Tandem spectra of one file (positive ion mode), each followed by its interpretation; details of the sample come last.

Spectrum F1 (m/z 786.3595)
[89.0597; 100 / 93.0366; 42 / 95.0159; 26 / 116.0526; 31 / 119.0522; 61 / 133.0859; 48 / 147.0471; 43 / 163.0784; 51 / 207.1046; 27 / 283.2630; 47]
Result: Small ions: 133.0859 C6H13O3+, 89.0597 C4H9O2+. Commonly read as 133.0859 (polyethylene glycol unit), 89.0597 (polyethylene glycol unit), though other structures fit. Elutes at 8.2 min.

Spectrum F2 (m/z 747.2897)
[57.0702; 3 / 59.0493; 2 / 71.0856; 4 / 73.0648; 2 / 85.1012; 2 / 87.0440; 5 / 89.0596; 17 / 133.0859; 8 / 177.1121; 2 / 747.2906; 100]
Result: Candidate ion formulas, none certain: C35H47N4O12S+ (100% of fragment height). Small ions: 133.0859 C6H13O3+, 89.0596 C4H9O2+, 87.0440 C4H7O2+, 85.1012 C6H13+, 73.0648 C4H9O+, 71.0856 C5H11+, 59.0493 C3H7O+, 57.0702 C4H9+. Commonly read as 133.0859 (polyethylene glycol unit), 89.0596 (polyethylene glycol unit), though other structures fit. Elutes at 8.2 min.

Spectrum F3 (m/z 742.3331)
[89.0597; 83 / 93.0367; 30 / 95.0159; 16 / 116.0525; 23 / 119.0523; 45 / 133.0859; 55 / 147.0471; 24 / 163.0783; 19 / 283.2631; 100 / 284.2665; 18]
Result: Small ions: 133.0859 C6H13O3+, 89.0597 C4H9O2+. Commonly read as 133.0859 (polyethylene glycol unit), 89.0597 (polyethylene glycol unit), though other structures fit. Elutes at 8.2 min.

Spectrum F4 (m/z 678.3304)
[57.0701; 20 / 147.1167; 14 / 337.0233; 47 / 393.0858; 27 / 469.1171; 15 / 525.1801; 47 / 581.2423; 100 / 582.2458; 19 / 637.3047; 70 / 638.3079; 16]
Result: Ion formula probably C35H54NO8P2+. This ion alone may not settle the call. Elutes at 8.3 min.
Assigned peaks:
  637.3047: C33H51O8P2+ (loss of C2H3N)
  581.2423: C29H43O8P2+ (loss of C6H11N)
  525.1801: C25H35O8P2+
  469.1171: C21H27O8P2+
  393.0858: C15H23O8P2+
  337.0233: C11H15O8P2+
  147.1167: C11H15+
  57.0701: C4H9+

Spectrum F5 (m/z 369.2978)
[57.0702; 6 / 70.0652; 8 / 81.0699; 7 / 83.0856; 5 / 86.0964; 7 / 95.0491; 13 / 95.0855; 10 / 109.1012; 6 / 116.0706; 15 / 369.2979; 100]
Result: Small ions: 116.0706 C5H10NO2+, 109.1012 C8H13+, 95.0855 C7H11+, 95.0491 C6H7O+, 86.0964 C5H12N+, 83.0856 C6H11+, 81.0699 C6H9+, 70.0652 C4H8N+, 57.0702 C4H9+. Commonly read as 86.0964 (leucine or isoleucine immonium), 70.0652 (proline immonium), though other structures fit. Elutes at 8.3 min.

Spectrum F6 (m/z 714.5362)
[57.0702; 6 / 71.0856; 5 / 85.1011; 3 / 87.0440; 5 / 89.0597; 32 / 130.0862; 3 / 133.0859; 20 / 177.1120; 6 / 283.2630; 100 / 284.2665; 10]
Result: [M+NH4]+ of C36H72O12; a weak lead is CCCCCCCCCCCCCCCC(=O)OCCOCCOCCOCCOCCOCCOCCOCCOCCOCCO or something close to it. A better scan would help confirm this. Elutes at 8.3 min.
Assigned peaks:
  283.2630: C18H35O2+
  177.1120: C8H17O4+
  133.0859: C6H13O3+
  89.0597: C4H9O2+
  87.0440: C4H7O2+
  71.0856: C5H11+
  57.0702: C4H9+
Candidates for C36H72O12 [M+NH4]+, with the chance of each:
  0.53 CCCCCCCCCCCCCCCC(=O)OCCOCCOCCOCCOCCOCCOCCOCCOCCOCCO
  0.47 not listed

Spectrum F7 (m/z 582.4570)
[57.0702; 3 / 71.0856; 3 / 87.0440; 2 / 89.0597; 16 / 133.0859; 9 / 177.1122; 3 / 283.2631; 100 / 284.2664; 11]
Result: Likely CCCCCCCCCCCCCCCC(=O)OCCOCCOCCOCCOCCOCCOCCO or a close isomer (C30H60O9, [M+NH4]+). Elutes at 8.4 min.
Assigned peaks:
  283.2631: C18H35O2+
  133.0859: C6H13O3+
  89.0597: C4H9O2+
Candidates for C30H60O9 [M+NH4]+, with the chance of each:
  0.74 CCCCCCCCCCCCCCCC(=O)OCCOCCOCCOCCOCCOCCOCCO
  0.26 not listed

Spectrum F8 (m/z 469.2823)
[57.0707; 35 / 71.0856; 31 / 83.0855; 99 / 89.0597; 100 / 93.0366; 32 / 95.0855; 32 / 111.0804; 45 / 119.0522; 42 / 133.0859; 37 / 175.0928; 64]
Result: Small ions: 133.0859 C6H13O3+, 111.0804 C7H11O+, 95.0855 C7H11+, 89.0597 C4H9O2+, 83.0855 C6H11+, 71.0856 C5H11+. Commonly read as 133.0859 (polyethylene glycol unit), 89.0597 (polyethylene glycol unit), though other structures fit. Elutes at 8.4 min.

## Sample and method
Source given for the study: built environment
MS platform: Q Exactive
Surface location: water_fountain
Method: C18 positive ESI Q Exactive Plus
Material: plastic surface swab
Extract: 50% ethanol
Setting: research building
Dataset: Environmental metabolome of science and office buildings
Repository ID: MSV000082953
